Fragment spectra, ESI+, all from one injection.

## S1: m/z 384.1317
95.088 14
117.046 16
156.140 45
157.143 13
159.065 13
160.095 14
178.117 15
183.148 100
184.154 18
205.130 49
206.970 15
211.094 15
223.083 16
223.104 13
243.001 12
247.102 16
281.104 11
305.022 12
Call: Fragments with one fitting formula: 156.140 C9H18NO+. It comes off at 4.1 min.

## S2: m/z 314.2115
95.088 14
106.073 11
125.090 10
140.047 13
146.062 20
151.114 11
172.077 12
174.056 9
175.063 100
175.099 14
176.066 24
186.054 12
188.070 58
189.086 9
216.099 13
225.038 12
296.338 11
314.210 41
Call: Ion C20H28NO2+, likely [M+H]+ of C20H27NO2; structure open. Likely class: Quinolines and derivatives. Estimated probability 0.89. It comes off at 8.0 min.
Peak formulas, by exact mass: 314.210 = precursor; 188.070 = C11H10NO2+; 186.054 = C11H8NO2+; 174.056 = C10H8NO2+
Candidates for C20H27NO2 [M+H]+, with the chance of each: 1-hydroxy-2-[(Z)-undec-4-enyl]quinolin-4-one, CCCCCCC=CCCCc1cc(=O)c2ccccc2n1O, p=0.13; not listed, p=0.87

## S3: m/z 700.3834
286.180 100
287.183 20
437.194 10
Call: No annotation. It comes off at 6.1 min.

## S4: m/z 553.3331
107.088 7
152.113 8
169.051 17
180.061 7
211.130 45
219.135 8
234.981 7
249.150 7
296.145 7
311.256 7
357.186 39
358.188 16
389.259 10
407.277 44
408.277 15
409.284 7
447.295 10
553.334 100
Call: Ion C28H50NaO9+, likely [M+Na]+ of C28H50O9; structure open. Likely class: Fatty Acyls. This scan alone may not settle the call. Estimated probability 0.92. It comes off at 7.8 min.
Peak formulas, by exact mass: 553.334 = precursor; 407.277 = C22H40NaO5+; 357.186 = C16H30NaO7+; 249.150 = C15H21O3+; 219.135 = C12H20NaO2+; 211.130 = C10H20NaO3+; 169.051 = C8H9O4+
Candidates for C28H50O9 [M+Na]+, with the chance of each: CCCCCCC=CCC(CC(=O)OC(CCCCCCC)CC(=O)O)OC1OC(C)C(O)C(O)C1O, p=0.11; CCCCCCCC=CC(CC(=O)O)OC(=O)CC(CCCCCCC)OC1OC(C)C(O)C(O)C1O (in silico), p=0.10; not listed, p=0.79

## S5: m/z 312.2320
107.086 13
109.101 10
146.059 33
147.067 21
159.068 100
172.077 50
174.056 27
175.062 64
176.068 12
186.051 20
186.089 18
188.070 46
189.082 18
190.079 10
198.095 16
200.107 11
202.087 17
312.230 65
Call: Best ion formula, uncertain: C21H30NO+. This scan alone may not settle the call. It comes off at 7.0 min.

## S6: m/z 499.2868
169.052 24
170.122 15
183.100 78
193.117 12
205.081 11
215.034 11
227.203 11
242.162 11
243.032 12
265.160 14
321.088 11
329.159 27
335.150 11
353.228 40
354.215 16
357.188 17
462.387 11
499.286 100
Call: The ion is C24H44NaO9+. This scan alone may not settle the call. It comes off at 6.7 min.

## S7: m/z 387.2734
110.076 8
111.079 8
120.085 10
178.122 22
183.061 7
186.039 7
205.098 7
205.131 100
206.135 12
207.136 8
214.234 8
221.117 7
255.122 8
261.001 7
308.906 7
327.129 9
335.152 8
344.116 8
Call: The ion is C20H36N4NaO2+. This scan alone may not settle the call. Estimated probability 0.96. It comes off at 3.9 min.
Peak formulas, by exact mass: 205.131 = C10H18N2NaO+; 111.079 = C5H12NaO+

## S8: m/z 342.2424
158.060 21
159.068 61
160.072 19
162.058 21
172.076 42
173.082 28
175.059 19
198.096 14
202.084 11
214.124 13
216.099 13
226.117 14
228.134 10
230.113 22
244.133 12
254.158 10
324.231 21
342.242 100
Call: The ion is C22H32NO2+. It comes off at 7.3 min.

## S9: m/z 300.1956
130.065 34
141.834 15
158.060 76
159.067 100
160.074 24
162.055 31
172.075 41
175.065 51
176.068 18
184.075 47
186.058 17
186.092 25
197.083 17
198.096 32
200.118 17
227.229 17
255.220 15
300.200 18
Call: Fragments with one fitting formula: 130.065 C9H8N+. Possible markers: 130.065 (indole methylene). It comes off at 6.2 min.

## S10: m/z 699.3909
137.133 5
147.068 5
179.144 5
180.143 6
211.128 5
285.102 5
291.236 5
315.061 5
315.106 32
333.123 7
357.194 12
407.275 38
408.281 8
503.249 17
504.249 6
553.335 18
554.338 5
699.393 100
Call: Ion C34H60NaO13+, likely [M+Na]+ of C34H60O13; structure open. Likely class: Fatty Acyls. This scan alone may not settle the call. Estimated probability 0.91. It comes off at 7.2 min.
Peak formulas, by exact mass: 699.393 = precursor; 553.335 = C28H50NaO9+; 407.275 = C22H40NaO5+; 357.194 = C18H29O7+; 179.144 = C12H19O+; 137.133 = C10H17+
Candidates for C34H60O13 [M+Na]+, with the chance of each: CCCCCCCC=CC(CC(=O)O)OC(=O)CC(CCCCCCC)OC1OC(C)C(O)C(O)C1OC1OC(C)C(O)C(O)C1O (in silico), p=0.11; not listed, p=0.89

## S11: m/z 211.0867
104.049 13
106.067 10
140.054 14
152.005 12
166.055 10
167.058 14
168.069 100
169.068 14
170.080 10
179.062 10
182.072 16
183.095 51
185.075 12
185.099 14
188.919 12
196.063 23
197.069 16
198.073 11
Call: Ion C13H11N2O+, likely [M+H]+ of C13H10N2O; structure open. It comes off at 1.3 min.

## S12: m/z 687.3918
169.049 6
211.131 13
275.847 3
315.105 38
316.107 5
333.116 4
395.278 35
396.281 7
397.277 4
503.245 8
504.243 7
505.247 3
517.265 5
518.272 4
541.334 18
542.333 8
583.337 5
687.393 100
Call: Ion C33H60NaO13+, likely [M+Na]+ of C33H60O13; structure open. Estimated probability 0.82. It comes off at 7.2 min.
Peak formulas, by exact mass: 687.393 = precursor; 583.337 = C27H51O13+; 541.334 = C27H50NaO9+; 397.277 = C19H41O8+; 211.131 = C10H20NaO3+; 169.049 = C8H9O4+
Candidates for C33H60O13 [M+Na]+, with the chance of each: CCCCCCCCC(CC(=O)O)OC(=O)CC(CCCCCCC)OC1OC(C)C(O)C(O)C1OC1OC(C)C(O)C(O)C1O (in silico), p=0.08; CCCCCCCC(CC(=O)OC)OC(=O)CC(CCCCCCC)OC1OC(C)C(O)C(O)C1OC1OC(C)C(O)C(O)C1O (in silico), p=0.03; not listed, p=0.89

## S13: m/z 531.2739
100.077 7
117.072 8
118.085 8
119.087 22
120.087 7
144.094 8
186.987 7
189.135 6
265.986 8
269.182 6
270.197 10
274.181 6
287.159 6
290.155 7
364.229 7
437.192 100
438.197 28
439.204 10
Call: Fragments with one fitting formula: 119.087 C9H11+, 118.085 C5H12NO2+. It comes off at 6.1 min.

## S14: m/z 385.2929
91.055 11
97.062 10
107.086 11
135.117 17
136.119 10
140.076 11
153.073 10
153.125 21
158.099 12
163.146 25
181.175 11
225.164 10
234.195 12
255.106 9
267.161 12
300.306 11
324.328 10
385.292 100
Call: Fragments with one fitting formula: 135.117 C10H15+, 107.086 C8H11+, 91.055 C7H7+. Possible markers: 91.055 (benzyl or tropylium). It comes off at 7.7 min.

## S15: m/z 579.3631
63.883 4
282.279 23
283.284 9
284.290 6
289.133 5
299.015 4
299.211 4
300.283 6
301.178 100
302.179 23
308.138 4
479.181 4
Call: The ion is C34H52NaO6+. This scan alone may not settle the call. Estimated probability 0.92. It comes off at 6.5 min.

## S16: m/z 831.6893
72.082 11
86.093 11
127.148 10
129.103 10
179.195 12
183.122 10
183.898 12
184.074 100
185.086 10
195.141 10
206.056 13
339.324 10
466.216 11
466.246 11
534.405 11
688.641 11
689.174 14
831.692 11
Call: Best ion formula, uncertain: C47H96N2O7P+. It comes off at 7.0 min.
Peak formulas, by exact mass: 831.692 = precursor; 339.324 = C22H43O2+; 184.074 = C5H15NO4P+; 129.103 = C6H13N2O+; 127.148 = C9H19+

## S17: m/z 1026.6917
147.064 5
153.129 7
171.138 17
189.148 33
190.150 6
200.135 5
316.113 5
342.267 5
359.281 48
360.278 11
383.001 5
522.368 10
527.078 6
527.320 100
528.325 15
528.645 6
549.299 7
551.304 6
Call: Best ion formula, uncertain: C52H100NO18+. Another ion of the same compound would help confirm this. Much of the strong signal is not assigned to this ion. It comes off at 7.4 min.

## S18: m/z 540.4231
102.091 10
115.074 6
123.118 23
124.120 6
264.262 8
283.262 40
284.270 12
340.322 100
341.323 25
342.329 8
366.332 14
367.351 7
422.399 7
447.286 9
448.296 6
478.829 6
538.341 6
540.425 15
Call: Ion C31H58NO6+, likely [M+H]+ of C31H57NO6; structure open. Likely class: Fatty Acyls. Estimated probability 0.75. It comes off at 7.8 min.
Peak formulas, by exact mass: 540.425 = precursor; 422.399 = C27H52NO2+; 340.322 = C21H42NO2+; 283.262 = C18H35O2+; 123.118 = C9H15+; 102.091 = C5H12NO+
Candidates for C31H57NO6 [M+H]+, with the chance of each: CCCCCCCCCCCCCCCC(=O)OCCN1C(C)(C)CC(OC(=O)CCC(=O)O)CC1(C)C (in silico), p=0.23; not listed, p=0.77

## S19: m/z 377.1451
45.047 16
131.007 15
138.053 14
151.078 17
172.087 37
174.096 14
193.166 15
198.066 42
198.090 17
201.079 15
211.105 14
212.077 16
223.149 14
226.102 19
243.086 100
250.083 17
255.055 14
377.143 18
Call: [M+H]+ of C17H20N4O6; best candidate, uncertain: Riboflavin, Cc1cc2nc3c(=O)[nH]c(=O)nc-3n(CC(O)C(O)C(O)CO)c2cc1C. Likely class: Pteridines and derivatives. Estimated probability 0.62. It comes off at 3.2 min.
Peak formulas, by exact mass: 377.143 = precursor; 250.083 = C11H12N3O4+; 198.066 = C11H8N3O+; 172.087 = C10H10N3+
Candidates for C17H20N4O6 [M+H]+, with the chance of each: Riboflavin, Cc1cc2nc3c(=O)[nH]c(=O)nc-3n(CC(O)C(O)C(O)CO)c2cc1C, p=0.62; Cc1ccc2c(nc3c(=O)[nH]c(=O)nc-3n2CC(O)C(O)C(O)CO)c1C, p=0.10; not listed, p=0.28

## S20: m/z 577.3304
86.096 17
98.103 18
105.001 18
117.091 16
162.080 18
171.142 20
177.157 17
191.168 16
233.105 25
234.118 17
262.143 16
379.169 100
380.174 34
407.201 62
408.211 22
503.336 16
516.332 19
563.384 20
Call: Fragments with one fitting formula: 86.096 C5H12N+. Possible markers: 86.096 (leucine or isoleucine immonium). It comes off at 8.1 min.

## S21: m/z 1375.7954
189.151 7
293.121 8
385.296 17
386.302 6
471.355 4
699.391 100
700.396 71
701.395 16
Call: The ion is C68H120NaO26+. Another ion of the same compound would help confirm this. Much of the strong signal is not assigned to this ion. It comes off at 7.3 min.

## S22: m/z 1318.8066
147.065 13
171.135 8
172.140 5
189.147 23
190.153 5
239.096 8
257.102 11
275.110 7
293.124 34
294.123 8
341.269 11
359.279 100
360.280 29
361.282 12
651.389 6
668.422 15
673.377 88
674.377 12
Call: Best ion formula, uncertain: C64H120NO26+. Another ion of the same compound would help confirm this. It comes off at 6.9 min.

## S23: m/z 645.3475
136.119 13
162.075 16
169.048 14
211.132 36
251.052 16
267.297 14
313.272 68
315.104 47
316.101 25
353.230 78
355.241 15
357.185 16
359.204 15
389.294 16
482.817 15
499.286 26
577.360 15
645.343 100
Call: Best ion formula, uncertain: C30H54NaO13+. This scan alone may not settle the call. Estimated probability 0.82. It comes off at 6.3 min.
Peak formulas, by exact mass: 645.343 = precursor; 499.286 = C24H44NaO9+; 357.185 = C16H30NaO7+; 313.272 = C19H37O3+; 251.052 = C10H12NaO6+
Candidates for C30H54O13 [M+Na]+, with the chance of each: CCCCCCCC(CC(=O)OC(CCCCC)CC(=O)O)OC1OC(C)C(O)C(O)C1OC1OC(C)C(O)C(O)C1O, p=0.06; CCCCCCC(CC(=O)O)OC(=O)CC(CCCCCC)OC1OC(C)C(O)C(O)C1OC1OC(C)C(O)C(O)C1O, p=0.05; CCCCCCCC(CC(=O)O)OC(=O)CC(CCCCC)OC1OC(C)C(O)C(O)C1OC1OC(C)C(O)C(O)C1O, p=0.03; not listed, p=0.86

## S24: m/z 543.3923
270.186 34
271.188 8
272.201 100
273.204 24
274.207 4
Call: Best ion formula, uncertain: C36H51N2O2+. Estimated probability 0.82. It comes off at 6.2 min.
Peak formulas, by exact mass: 272.201 = C18H26NO+; 270.186 = C18H24NO+

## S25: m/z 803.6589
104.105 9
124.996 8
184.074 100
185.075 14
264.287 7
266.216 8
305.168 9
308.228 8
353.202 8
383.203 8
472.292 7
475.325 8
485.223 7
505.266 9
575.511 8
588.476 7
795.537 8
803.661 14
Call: A weak lead: SM 40:1;O3, C45H91N2O7P, [M+H]+. This scan alone may not settle the call. Estimated probability 0.68. It comes off at 8.0 min.
Peak formulas, by exact mass: 803.661 = precursor; 588.476 = C33H67NO5P+; 184.074 = C5H15NO4P+

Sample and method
Species named by the depositors: Homo sapiens
Acquired on: maXis
Preparation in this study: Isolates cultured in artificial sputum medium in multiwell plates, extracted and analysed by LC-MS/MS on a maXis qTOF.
Sample metadata: material: culture; medium: artificial sputum medium
Study: CF Strains ASM Media
